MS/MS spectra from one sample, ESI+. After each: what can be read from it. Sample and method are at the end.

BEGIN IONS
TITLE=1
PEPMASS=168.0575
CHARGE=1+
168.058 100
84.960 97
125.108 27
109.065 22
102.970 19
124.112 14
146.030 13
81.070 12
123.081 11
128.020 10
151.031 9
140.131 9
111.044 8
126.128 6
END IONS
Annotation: Ion formula C9H11ClN+; adduct and structure open. May be an in-source fragment. Some main peaks are unassigned, so the spectrum may be mixed. RT 3.0 min.

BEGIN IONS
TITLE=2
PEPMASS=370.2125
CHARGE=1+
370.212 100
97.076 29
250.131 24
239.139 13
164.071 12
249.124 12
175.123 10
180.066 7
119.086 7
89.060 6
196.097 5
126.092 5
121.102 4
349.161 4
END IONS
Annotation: Best ion formula, uncertain: C21H28N3O3+. Another ion of the same compound would help confirm this. Estimated probability 0.73. RT 3.0 min.
Peaks:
- m/z 370.212 precursor
- m/z 250.131 C13H18N2O3+•
- m/z 249.124 C13H17N2O3+
- m/z 239.139 C12H19N2O3+
- m/z 196.097 C10H14NO3+
- m/z 180.066 C9H10NO3+
- m/z 175.123 C11H15N2+
- m/z 164.071 C9H10NO2+
- m/z 126.092 C7H12NO+
- m/z 121.102 C9H13+
- m/z 119.086 C9H11+
- m/z 97.076 C5H9N2+

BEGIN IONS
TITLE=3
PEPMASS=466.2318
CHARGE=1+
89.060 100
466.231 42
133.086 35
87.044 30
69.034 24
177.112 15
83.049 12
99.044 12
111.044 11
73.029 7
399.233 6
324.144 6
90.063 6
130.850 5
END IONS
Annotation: By mass alone: 133.086 C6H13O3+, 111.044 C6H7O2+, 99.044 C5H7O2+, 89.060 C4H9O2+, 87.044 C4H7O2+, 83.049 C5H7O+, 73.029 C3H5O2+, 69.034 C4H5O+. No formula scored well. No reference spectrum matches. RT 3.0 min.

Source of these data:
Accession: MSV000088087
